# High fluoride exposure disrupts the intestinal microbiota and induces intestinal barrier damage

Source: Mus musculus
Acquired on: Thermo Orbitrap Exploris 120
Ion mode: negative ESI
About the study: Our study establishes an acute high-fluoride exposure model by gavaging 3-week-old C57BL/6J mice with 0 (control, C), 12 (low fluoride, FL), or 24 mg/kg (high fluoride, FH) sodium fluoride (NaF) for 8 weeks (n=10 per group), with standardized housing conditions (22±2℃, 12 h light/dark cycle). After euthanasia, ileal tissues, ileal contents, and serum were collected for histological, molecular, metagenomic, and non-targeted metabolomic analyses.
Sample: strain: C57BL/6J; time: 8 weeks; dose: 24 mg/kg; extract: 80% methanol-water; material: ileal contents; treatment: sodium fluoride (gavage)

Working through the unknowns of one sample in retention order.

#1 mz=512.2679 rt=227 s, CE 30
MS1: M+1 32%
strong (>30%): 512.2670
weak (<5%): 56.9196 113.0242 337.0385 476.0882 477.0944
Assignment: Ion formula probably C26H42NO7S-. This ion alone may not settle the call.

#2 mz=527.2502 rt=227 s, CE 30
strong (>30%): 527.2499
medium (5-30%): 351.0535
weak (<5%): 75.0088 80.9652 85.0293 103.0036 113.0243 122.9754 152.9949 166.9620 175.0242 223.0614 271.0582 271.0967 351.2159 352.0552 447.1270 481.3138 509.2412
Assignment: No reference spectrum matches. No formula scored well.

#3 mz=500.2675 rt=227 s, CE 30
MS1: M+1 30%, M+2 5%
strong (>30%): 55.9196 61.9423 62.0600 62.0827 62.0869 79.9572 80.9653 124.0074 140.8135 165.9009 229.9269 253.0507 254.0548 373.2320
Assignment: Ion formula probably C25H42NO7S-. A better scan would help confirm this. Some main peaks are unassigned, so the spectrum may be mixed.

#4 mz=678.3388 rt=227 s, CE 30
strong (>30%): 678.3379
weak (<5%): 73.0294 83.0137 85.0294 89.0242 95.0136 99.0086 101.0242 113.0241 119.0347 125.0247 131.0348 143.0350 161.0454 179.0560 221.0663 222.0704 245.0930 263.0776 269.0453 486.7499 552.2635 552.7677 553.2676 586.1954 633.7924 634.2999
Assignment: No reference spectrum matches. No formula scored well. The spectrum may be mixed.

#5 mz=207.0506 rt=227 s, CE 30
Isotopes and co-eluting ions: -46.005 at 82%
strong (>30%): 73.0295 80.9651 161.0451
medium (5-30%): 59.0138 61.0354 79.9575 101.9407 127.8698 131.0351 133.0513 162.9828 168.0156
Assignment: The ion is C7H11O7-.

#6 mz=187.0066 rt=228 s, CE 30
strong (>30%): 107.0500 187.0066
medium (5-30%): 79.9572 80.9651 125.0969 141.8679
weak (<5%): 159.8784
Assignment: Likely p-Cresol sulfate, Cc1ccc(OS(=O)(=O)O)cc1 (C7H8O4S, [M-H]-). Likely class: Organic sulfuric acids and derivatives.
Possible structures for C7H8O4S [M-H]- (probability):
- p-Cresol sulfate, Cc1ccc(OS(=O)(=O)O)cc1 0.72
- o-cresol sulfate, Cc1ccccc1OS(=O)(=O)O 0.05
- not listed 0.23

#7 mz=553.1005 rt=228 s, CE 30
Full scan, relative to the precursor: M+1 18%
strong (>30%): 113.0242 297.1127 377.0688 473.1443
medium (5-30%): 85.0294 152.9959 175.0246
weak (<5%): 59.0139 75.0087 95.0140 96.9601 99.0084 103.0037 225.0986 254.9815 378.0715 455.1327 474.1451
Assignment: Ion formula probably C24H25O13S-.

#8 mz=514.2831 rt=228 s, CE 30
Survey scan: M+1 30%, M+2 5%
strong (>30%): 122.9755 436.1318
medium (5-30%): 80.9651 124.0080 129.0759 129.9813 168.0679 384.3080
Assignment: Ion formula probably C26H44NO7S-. A better scan would help confirm this.
Possible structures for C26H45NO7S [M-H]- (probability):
- CC(CCC(=O)NCCS(=O)(=O)O)C1CCC2C3(O)CCC4CC(O)CCC4(C)C3CC(O)C12C 0.10
- taurohyocholic acid, CC(CCC(=O)NCCS(=O)(=O)O)C1CCC2C3C(O)C(O)C4CC(O)CCC4(C)C3CCC12C 0.04
- CC(CCC(=O)NCCS(=O)(=O)O)C1CCC2(O)C3C(O)CC4CC(O)CCC4(C)C3CCC12C 0.03
- not listed 0.83

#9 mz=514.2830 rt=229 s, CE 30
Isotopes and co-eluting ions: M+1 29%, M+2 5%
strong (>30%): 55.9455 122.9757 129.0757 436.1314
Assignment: Ion formula probably C26H44NO7S-. A better scan would help confirm this.

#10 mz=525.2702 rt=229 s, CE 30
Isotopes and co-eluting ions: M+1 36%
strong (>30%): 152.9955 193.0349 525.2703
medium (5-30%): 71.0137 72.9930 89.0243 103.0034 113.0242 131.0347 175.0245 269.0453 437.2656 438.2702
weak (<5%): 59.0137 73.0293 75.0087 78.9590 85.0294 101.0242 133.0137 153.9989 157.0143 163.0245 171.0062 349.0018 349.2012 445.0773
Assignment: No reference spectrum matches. No formula scored well.

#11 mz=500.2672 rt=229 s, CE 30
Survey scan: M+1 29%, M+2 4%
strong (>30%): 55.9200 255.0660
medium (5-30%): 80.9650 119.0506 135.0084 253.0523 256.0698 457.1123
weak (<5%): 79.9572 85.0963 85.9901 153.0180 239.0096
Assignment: Ion formula probably C25H42NO7S-. A better scan would help confirm this. Some main peaks are unassigned, so the spectrum may be mixed.

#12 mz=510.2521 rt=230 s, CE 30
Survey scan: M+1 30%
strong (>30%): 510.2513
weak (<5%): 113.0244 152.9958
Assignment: Ion formula probably C26H40NO7S-. This ion alone may not settle the call.

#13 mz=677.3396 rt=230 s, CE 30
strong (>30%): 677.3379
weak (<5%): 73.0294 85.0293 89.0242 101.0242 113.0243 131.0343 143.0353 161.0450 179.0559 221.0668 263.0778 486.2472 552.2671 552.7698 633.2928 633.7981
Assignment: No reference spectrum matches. No formula scored well. The spectrum may be mixed.

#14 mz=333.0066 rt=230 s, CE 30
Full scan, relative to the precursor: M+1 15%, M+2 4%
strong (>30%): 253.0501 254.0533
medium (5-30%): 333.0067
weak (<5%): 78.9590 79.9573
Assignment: Ion formula probably C15H9O7S-. A better scan would help confirm this. Some main peaks are unassigned, so the spectrum may be mixed.

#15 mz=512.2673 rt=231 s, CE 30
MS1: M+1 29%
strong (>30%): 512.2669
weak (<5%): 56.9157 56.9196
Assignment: Ion formula probably C26H42NO7S-. This ion alone may not settle the call.

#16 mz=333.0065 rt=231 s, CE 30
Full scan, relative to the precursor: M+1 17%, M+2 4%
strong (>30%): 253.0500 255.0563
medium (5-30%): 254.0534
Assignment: C15H9O7S-; most likely C15H10O7S as [M-H]-. No structure assigned.
Possible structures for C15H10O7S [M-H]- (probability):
- Daidzein 4'-sulfate, O=c1c(-c2ccc(OS(=O)(=O)O)cc2)coc2cc(O)ccc12 0.05
- (8-hydroxy-4-oxo-2-phenylchromen-7-yl) hydrogen sulfate, O=c1cc(-c2ccccc2)oc2c(O)c(OS(=O)(=O)O)ccc12 0.05
- O=c1cc(-c2ccc(OS(=O)(=O)O)c(O)c2)oc2ccccc12 (in silico) 0.03
- not listed 0.87

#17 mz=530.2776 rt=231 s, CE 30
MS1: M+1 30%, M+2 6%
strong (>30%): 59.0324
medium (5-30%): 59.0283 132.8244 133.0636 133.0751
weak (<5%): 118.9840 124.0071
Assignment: Ion formula probably C26H44NO8S-. A better scan would help confirm this. Some main peaks are unassigned, so the spectrum may be mixed.

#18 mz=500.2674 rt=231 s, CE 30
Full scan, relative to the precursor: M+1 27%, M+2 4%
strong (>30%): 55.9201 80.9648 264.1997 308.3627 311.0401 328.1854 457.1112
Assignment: Ion formula probably C25H42NO7S-. A better scan would help confirm this. Some main peaks are unassigned, so the spectrum may be mixed.

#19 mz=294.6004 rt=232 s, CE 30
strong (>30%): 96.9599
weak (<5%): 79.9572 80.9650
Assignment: Reads as multiply charged ion. This ion alone may not settle the call.
